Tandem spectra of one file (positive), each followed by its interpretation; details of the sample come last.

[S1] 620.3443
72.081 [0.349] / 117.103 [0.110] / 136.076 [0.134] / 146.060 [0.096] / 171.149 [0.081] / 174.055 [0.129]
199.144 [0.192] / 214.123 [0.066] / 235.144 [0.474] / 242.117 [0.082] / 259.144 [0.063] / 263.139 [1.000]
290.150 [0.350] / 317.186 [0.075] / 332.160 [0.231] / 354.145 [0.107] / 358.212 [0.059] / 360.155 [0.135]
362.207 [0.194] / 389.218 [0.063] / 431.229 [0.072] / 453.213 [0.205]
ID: C34H46N5O6+; most likely C34H45N5O6 as [M+H]+. No structure assigned. Class: Carboxylic acids and derivatives. Estimated probability 0.82. Eluted at 45.1 min.
Peak assignments: 72.081: C4H10N+ | 117.103: C5H13N2O+ | 136.076: C8H10NO+ | 146.060: C9H8NO+ | 171.149: C9H19N2O+ | 174.055: C10H8NO2+ | 199.144: C10H19N2O2+ | 214.123: C14H16NO+ | 235.144: C13H19N2O2+ | 242.117: C15H16NO2+ | 259.144: C15H19N2O2+ | 263.139: C14H19N2O3+ | 290.150: C15H20N3O3+ | 317.186: C18H25N2O3+ | 332.160: C17H22N3O4+ | 354.145: C19H20N3O4+ | 358.212: C20H28N3O3+ | 360.155: C18H22N3O5+ | 362.207: C19H28N3O4+ | 389.218: C20H29N4O4+ | 431.229: C22H31N4O5+ | 453.213: C24H29N4O5+
Ranked candidates for C34H45N5O6 [M+H]+: C=CC(C)(C)Nc1ccccc1C(=O)CC1NC(=O)C(C(C)C)NC(=O)C(C(C)C)NC(=O)C(Cc2ccc(O)cc2)NC1=O (in silico) 12% | other 88%

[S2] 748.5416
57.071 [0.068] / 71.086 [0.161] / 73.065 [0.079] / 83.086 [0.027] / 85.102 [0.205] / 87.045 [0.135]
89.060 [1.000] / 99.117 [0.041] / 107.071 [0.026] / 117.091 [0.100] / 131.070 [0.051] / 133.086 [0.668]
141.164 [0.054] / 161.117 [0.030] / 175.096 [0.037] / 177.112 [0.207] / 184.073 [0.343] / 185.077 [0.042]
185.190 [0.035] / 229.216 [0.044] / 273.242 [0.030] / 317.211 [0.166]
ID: By mass alone: 141.164 C10H21+, 131.070 C6H11O3+, 117.091 C6H13O2+, 89.060 C4H9O2+, 87.045 C4H7O2+, 85.102 C6H13+, 73.065 C4H9O+, 71.086 C5H11+. Commonly read as 89.060 (polyethylene glycol unit), though other structures fit. Eluted at 45.3 min.

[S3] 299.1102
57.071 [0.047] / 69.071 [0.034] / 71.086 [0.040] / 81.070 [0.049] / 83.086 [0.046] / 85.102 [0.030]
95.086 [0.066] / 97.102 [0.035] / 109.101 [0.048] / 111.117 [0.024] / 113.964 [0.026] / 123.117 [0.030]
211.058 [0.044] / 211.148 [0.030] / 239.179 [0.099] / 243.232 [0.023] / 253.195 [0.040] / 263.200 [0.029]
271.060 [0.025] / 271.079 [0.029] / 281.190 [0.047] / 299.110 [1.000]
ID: Best ion formula, uncertain: C12H20NaO7+. This spectrum alone may not be enough to confirm it. Estimated probability 0.60. Eluted at 45.3 min.
Peak assignments: 57.071: C4H9+ | 69.071: C5H9+ | 71.086: C5H11+ | 81.070: C6H9+ | 83.086: C6H11+ | 85.102: C6H13+ | 95.086: C7H11+ | 97.102: C7H13+ | 109.101: C8H13+ | 111.117: C8H15+ | 123.117: C9H15+ | 211.058: C8H12NaO5+ | 271.079: C10H16NaO7+ | 299.110: C12H20NaO7+ (precursor)
Ranked candidates for C12H20O7 [M+Na]+: Triethyl citrate, CCOC(=O)CC(O)(CC(=O)OCC)C(=O)OCC 26% | other 74%

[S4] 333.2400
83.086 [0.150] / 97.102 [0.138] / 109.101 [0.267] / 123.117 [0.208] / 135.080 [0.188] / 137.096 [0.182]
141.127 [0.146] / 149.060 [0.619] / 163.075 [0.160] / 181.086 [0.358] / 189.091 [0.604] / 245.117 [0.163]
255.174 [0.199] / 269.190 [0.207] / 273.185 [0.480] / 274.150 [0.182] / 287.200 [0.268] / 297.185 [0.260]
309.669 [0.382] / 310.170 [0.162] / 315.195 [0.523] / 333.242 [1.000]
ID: By mass alone: 137.096 C9H13O+, 123.117 C9H15+, 109.101 C8H13+, 97.102 C7H13+, 83.086 C6H11+. Eluted at 44.8 min.

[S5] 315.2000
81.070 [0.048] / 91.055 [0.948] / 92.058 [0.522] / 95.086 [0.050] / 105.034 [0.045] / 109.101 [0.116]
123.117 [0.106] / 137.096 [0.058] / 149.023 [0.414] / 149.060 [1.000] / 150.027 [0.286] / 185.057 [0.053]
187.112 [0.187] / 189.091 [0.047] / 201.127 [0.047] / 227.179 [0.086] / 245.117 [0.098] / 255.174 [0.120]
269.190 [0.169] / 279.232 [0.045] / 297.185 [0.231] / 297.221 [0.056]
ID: By mass alone: 137.096 C9H13O+, 123.117 C9H15+, 109.101 C8H13+, 95.086 C7H11+, 91.055 C7H7+. Commonly read as 91.055 (benzyl or tropylium), though other structures fit. Eluted at 44.9 min.

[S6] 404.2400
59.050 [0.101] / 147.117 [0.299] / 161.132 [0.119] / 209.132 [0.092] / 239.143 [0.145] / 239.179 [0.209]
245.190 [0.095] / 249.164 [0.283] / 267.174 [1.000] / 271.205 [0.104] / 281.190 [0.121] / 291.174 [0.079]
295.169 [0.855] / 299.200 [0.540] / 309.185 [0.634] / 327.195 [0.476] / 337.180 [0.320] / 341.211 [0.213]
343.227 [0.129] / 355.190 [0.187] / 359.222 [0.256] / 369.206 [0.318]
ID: By mass alone: 161.132 C12H17+, 147.117 C11H15+. Eluted at 45.1 min.

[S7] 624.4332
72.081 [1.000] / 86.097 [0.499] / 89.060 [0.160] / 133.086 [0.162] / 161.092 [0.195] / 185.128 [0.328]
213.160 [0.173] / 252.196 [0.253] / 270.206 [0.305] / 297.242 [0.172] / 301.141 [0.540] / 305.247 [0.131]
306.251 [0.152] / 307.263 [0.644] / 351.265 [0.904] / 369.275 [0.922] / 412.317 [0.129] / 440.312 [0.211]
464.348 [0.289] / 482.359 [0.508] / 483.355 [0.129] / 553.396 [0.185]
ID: Tentatively emericellamide F, CCCCCCCCC(C)C1CC(=O)NCC(=O)NC(C(C)C)C(=O)NC(CC(C)C)C(=O)NC(C)C(=O)NC(C)C(=O)O1 or a related isomer (C32H57N5O7, [M+H]+). Class: Peptidomimetics. Estimated probability 0.50. Eluted at 45.7 min.
Peak assignments: 72.081: C4H10N+ | 86.097: C5H12N+ | 161.092: C6H13N2O3+ | 185.128: C9H17N2O2+ | 213.160: C11H21N2O2+ | 301.141: C13H21N2O6+ | 305.247: C18H31N3O+• | 306.251: C13H32N5O3+ | 307.263: C20H35O2+ | 351.265: C20H35N2O3+ | 440.312: C23H42N3O5+ | 464.348: C26H46N3O4+ | 482.359: C26H48N3O5+ | 483.355: C25H47N4O5+ | 553.396: C29H53N4O6+
Ranked candidates for C32H57N5O7 [M+H]+: emericellamide F, CCCCCCCCC(C)C1CC(=O)NCC(=O)NC(C(C)C)C(=O)NC(CC(C)C)C(=O)NC(C)C(=O)NC(C)C(=O)O1 24% | emericellamide E, CCCCCCCCCC1OC(=O)C(C)NC(=O)C(C)NC(=O)C(CC(C)C)NC(=O)C(C(C)C)NC(=O)CNC(=O)C1C 11% | other 65%

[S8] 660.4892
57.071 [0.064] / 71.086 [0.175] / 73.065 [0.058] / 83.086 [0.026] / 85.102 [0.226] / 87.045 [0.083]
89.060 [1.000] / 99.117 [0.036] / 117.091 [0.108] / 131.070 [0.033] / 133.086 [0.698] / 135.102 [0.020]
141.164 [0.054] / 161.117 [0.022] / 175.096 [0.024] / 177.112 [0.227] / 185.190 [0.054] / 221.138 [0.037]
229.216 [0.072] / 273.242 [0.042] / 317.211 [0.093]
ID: Tentatively CCCCCCCCCCOCCOCCOCCOCCOCCOCCOCCOCCOCCOCCOCCO or a related isomer (C32H66O12, [M+NH4]+). Class: Organooxygen compounds. Estimated probability 0.61. Eluted at 45.8 min.
Peak assignments: 57.071: C4H9+ | 71.086: C5H11+ | 73.065: C4H9O+ | 85.102: C6H13+ | 87.045: C4H7O2+ | 89.060: C4H9O2+ | 117.091: C6H13O2+ | 133.086: C6H13O3+ | 141.164: C10H21+ | 177.112: C8H17O4+ | 185.190: C12H25O+ | 229.216: C14H29O2+ | 317.211: C20H29O3+
Ranked candidates for C32H66O12 [M+NH4]+: CCCCCCCCCCOCCOCCOCCOCCOCCOCCOCCOCCOCCOCCOCCO 61% | other 39%

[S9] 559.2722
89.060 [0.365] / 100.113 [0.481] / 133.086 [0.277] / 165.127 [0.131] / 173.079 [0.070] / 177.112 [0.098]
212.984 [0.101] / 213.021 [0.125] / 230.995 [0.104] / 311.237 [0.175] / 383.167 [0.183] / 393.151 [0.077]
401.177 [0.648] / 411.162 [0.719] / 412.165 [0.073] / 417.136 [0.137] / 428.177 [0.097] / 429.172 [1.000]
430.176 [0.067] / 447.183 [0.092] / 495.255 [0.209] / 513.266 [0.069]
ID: By mass alone: 133.086 C6H13O3+, 100.113 C6H14N+, 89.060 C4H9O2+. Commonly read as 133.086 (polyethylene glycol unit), 89.060 (polyethylene glycol unit), though other structures fit. Eluted at 45.2 min.

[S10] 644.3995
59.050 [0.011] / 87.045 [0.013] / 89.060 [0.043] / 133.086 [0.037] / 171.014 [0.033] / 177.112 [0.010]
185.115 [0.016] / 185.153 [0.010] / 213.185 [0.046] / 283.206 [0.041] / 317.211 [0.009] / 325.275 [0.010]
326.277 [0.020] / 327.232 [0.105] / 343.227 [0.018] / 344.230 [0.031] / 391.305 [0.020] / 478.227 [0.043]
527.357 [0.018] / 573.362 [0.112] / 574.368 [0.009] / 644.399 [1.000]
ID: By mass alone: 133.086 C6H13O3+, 89.060 C4H9O2+, 87.045 C4H7O2+. Commonly read as 133.086 (polyethylene glycol unit), 89.060 (polyethylene glycol unit), though other structures fit. Eluted at 45.2 min.

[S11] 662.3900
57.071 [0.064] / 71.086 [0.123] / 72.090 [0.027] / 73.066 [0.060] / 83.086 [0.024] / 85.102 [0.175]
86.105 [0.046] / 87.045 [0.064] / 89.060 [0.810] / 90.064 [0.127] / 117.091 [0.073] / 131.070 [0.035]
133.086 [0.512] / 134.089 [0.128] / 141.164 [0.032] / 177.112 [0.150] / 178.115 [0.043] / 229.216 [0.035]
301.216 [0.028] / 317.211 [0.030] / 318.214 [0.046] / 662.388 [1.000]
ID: C32H57KN5O7+; most likely C32H57N5O7 as [M+K]+. No structure assigned. Class: Peptidomimetics. This ion alone may not settle the call. Estimated probability 0.86. Eluted at 45.9 min.
Peak assignments: 57.071: C4H9+ | 71.086: C5H11+ | 73.066: C4H9O+ | 85.102: C6H13+ | 87.045: C4H7O2+ | 117.091: C6H13O2+ | 131.070: C6H11O3+ | 229.216: C14H29O2+ | 318.214: C13H28N5O4+ | 662.388: C32H57KN5O7+ (precursor)

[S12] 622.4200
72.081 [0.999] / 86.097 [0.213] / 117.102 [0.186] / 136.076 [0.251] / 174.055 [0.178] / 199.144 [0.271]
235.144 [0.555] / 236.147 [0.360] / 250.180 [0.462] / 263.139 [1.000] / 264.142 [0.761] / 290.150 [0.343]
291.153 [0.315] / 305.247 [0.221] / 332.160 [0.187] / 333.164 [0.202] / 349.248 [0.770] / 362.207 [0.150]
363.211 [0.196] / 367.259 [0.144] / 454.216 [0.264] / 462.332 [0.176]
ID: By mass alone: 136.076 C8H10NO+, 117.102 C5H13N2O+, 86.097 C5H12N+, 72.081 C4H10N+. Commonly read as 136.076 (tyrosine immonium), 86.097 (leucine or isoleucine immonium), though other structures fit. Eluted at 44.8 min.

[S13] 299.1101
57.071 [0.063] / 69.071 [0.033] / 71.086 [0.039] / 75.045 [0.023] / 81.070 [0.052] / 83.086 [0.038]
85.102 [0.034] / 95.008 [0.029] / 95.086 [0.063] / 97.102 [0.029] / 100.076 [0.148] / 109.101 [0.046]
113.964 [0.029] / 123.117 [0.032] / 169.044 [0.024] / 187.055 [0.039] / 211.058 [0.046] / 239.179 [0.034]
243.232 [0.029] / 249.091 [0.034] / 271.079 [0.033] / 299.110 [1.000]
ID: Best ion formula, uncertain: C12H20NaO7+. This spectrum alone may not be enough to confirm it. Estimated probability 0.65. Eluted at 45.6 min.
Peak assignments: 57.071: C4H9+ | 69.071: C5H9+ | 71.086: C5H11+ | 75.045: C3H7O2+ | 81.070: C6H9+ | 83.086: C6H11+ | 85.102: C6H13+ | 95.086: C7H11+ | 97.102: C7H13+ | 109.101: C8H13+ | 123.117: C9H15+ | 211.058: C8H12NaO5+ | 271.079: C10H16NaO7+ | 299.110: C12H20NaO7+ (precursor)
Ranked candidates for C12H20O7 [M+Na]+: Triethyl citrate, CCOC(=O)CC(O)(CC(=O)OCC)C(=O)OCC 31% | other 69%

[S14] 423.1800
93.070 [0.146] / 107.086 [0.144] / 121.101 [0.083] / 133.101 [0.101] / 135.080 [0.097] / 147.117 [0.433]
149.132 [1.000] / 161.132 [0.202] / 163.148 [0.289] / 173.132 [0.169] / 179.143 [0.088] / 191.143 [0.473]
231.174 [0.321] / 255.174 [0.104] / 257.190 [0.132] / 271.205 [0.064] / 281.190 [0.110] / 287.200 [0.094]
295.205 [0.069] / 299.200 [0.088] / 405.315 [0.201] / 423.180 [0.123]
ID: Tentative formulas, best first: C25H27O6+ 0.85. Assuming C25H27O6+: fragments: 255.174 C18H23O+, 191.143 C13H19O+, 179.143 C12H19O+, 173.132 C13H17+, 163.148 C12H19+, 161.132 C12H17+, 149.132 C11H17+, 147.117 C11H15+, 135.080 C9H11O+, 133.101 C10H13+, 121.101 C9H13+, 107.086 C8H11+, 93.070 C7H9+. Eluted at 45.3 min.

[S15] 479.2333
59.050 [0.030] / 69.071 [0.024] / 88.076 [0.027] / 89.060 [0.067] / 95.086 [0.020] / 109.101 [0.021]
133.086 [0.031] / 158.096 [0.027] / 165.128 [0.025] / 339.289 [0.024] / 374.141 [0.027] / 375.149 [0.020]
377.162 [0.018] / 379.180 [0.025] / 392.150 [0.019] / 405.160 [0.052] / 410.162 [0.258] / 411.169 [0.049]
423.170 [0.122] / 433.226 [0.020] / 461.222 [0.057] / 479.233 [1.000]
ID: By mass alone: 165.128 C11H17O+, 158.096 C11H12N+, 133.086 C6H13O3+, 109.101 C8H13+, 95.086 C7H11+, 89.060 C4H9O2+, 88.076 C4H10NO+, 69.071 C5H9+. Commonly read as 89.060 (polyethylene glycol unit), though other structures fit. Eluted at 45.7 min.

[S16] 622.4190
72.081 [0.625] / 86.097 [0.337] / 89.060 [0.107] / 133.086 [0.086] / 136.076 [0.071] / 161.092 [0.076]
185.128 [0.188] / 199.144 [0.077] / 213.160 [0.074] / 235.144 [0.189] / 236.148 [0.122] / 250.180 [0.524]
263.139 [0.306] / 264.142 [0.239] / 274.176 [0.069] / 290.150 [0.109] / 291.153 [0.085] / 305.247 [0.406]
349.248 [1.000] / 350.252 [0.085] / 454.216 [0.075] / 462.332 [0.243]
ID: By mass alone: 161.092 C6H13N2O3+, 136.076 C8H10NO+, 133.086 C6H13O3+, 89.060 C4H9O2+, 86.097 C5H12N+, 72.081 C4H10N+. Commonly read as 86.097 (leucine or isoleucine immonium), though other structures fit. Eluted at 45.4 min.

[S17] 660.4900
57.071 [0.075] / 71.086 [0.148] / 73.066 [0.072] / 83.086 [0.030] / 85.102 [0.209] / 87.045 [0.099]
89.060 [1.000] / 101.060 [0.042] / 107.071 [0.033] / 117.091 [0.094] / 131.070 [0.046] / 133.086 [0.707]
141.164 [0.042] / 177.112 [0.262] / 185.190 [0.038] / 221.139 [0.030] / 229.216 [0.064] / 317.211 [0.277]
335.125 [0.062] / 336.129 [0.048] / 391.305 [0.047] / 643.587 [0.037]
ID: Tentatively CCCCCCCCCCOCCOCCOCCOCCOCCOCCOCCOCCOCCOCCOCCO or a related isomer (C32H66O12, [M+NH4]+). Class: Organooxygen compounds. Estimated probability 0.59. Eluted at 45.6 min.
Peak assignments: 57.071: C4H9+ | 71.086: C5H11+ | 73.066: C4H9O+ | 85.102: C6H13+ | 87.045: C4H7O2+ | 89.060: C4H9O2+ | 101.060: C5H9O2+ | 117.091: C6H13O2+ | 131.070: C6H11O3+ | 133.086: C6H13O3+ | 141.164: C10H21+ | 177.112: C8H17O4+ | 229.216: C14H29O2+ | 317.211: C20H29O3+
Ranked candidates for C32H66O12 [M+NH4]+: CCCCCCCCCCOCCOCCOCCOCCOCCOCCOCCOCCOCCOCCOCCO 59% | other 41%

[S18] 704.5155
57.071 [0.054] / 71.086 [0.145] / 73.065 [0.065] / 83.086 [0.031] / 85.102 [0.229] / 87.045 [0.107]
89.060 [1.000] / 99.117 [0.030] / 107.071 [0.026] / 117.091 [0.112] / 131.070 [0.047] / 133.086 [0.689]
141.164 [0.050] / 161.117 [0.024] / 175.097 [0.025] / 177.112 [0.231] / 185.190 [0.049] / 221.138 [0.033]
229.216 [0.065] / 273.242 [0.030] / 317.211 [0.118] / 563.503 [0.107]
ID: Tentatively CCCCCCCCCCOCCOCCOCCOCCOCCOCCOCCOCCOCCOCCOCCOCCO or a related isomer (C34H70O13, [M+NH4]+). Class: Organooxygen compounds. Estimated probability 0.53. Eluted at 45.7 min.
Peak assignments: 57.071: C4H9+ | 71.086: C5H11+ | 73.065: C4H9O+ | 85.102: C6H13+ | 87.045: C4H7O2+ | 89.060: C4H9O2+ | 117.091: C6H13O2+ | 131.070: C6H11O3+ | 133.086: C6H13O3+ | 141.164: C10H21+ | 177.112: C8H17O4+ | 185.190: C12H25O+ | 229.216: C14H29O2+ | 317.211: C20H29O3+
Ranked candidates for C34H70O13 [M+NH4]+: CCCCCCCCCCOCCOCCOCCOCCOCCOCCOCCOCCOCCOCCOCCOCCO 53% | other 47%

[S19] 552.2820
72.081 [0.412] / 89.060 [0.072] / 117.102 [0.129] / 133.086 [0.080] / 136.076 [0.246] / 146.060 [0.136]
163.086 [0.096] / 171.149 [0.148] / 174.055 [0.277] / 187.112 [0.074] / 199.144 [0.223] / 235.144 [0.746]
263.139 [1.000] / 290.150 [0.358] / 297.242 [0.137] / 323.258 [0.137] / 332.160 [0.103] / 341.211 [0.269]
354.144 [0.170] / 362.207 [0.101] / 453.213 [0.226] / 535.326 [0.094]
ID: C29H38N5O6+; most likely C29H37N5O6 as [M+H]+. No structure assigned. Class: Carboxylic acids and derivatives. Estimated probability 0.81. Eluted at 44.9 min.
Peak assignments: 72.081: C4H10N+ | 117.102: C5H13N2O+ | 136.076: C8H10NO+ | 146.060: C9H8NO+ | 163.086: C9H11N2O+ | 171.149: C9H19N2O+ | 174.055: C10H8NO2+ | 187.112: C13H15O+ | 199.144: C10H19N2O2+ | 263.139: C12H17N5O2+• | 341.211: C20H27N3O2+• | 362.207: C19H28N3O4+

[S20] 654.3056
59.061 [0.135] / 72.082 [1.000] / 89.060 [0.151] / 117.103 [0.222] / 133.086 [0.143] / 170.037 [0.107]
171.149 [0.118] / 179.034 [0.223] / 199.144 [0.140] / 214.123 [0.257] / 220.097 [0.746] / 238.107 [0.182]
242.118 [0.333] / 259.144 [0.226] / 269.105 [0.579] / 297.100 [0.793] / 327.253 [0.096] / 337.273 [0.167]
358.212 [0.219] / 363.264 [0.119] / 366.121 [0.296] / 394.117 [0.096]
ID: Best ion formula, uncertain: C34H45ClN5O6+. Estimated probability 0.59. Eluted at 45.7 min.
Peak assignments: 59.061: C2H7N2+ | 72.082: C4H10N+ | 117.103: C5H13N2O+ | 170.037: C8H9ClNO+ | 171.149: C9H19N2O+ | 199.144: C10H19N2O2+ | 214.123: C14H16NO+ | 259.144: C15H19N2O2+ | 327.253: C19H35O4+ | 363.264: C21H35N2O3+

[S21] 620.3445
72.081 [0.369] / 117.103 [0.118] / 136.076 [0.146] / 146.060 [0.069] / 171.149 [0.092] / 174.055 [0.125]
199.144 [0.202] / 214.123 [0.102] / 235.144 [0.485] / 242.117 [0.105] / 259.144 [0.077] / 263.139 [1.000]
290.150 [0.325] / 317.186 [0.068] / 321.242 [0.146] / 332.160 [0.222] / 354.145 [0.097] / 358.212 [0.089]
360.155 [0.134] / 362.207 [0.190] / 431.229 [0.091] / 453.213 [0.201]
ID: C34H46N5O6+; most likely C34H45N5O6 as [M+H]+. No structure assigned. Class: Carboxylic acids and derivatives. Estimated probability 0.82. Eluted at 45.6 min.
Peak assignments: 72.081: C4H10N+ | 117.103: C5H13N2O+ | 136.076: C8H10NO+ | 146.060: C9H8NO+ | 171.149: C9H19N2O+ | 174.055: C10H8NO2+ | 199.144: C10H19N2O2+ | 214.123: C14H16NO+ | 235.144: C13H19N2O2+ | 242.117: C15H16NO2+ | 259.144: C15H19N2O2+ | 263.139: C14H19N2O3+ | 290.150: C15H20N3O3+ | 317.186: C18H25N2O3+ | 332.160: C17H22N3O4+ | 354.145: C19H20N3O4+ | 358.212: C20H28N3O3+ | 360.155: C18H22N3O5+ | 362.207: C19H28N3O4+ | 431.229: C22H31N4O5+ | 453.213: C24H29N4O5+
Ranked candidates for C34H45N5O6 [M+H]+: C=CC(C)(C)Nc1ccccc1C(=O)CC1NC(=O)C(C(C)C)NC(=O)C(C(C)C)NC(=O)C(Cc2ccc(O)cc2)NC1=O (in silico) 12% | other 88%

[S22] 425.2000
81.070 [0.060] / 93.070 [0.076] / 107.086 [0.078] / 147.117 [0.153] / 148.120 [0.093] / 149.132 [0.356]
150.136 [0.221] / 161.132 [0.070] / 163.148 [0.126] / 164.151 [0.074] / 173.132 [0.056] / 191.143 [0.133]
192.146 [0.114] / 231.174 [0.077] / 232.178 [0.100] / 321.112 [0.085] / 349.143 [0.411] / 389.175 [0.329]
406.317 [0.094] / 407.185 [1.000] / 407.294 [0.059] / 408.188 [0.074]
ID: By mass alone: 173.132 C13H17+, 163.148 C12H19+, 161.132 C12H17+, 149.132 C11H17+, 147.117 C11H15+, 107.086 C8H11+, 93.070 C7H9+, 81.070 C6H9+. Eluted at 45.4 min.

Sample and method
Organism: Aspergillus nidulans
Acquired on: Q Exactive
Preparation in this study: Organic solvent extracts of fungal cultures analysed by LC-MS/MS on a Q Exactive.
Extract: organic solvent extract
Strain: FGSC A4
Genotype: wild type
Data set: Effect of HDAC inhibition on metabolome of Aspergillus nidulans and discovery of many aspercryptins
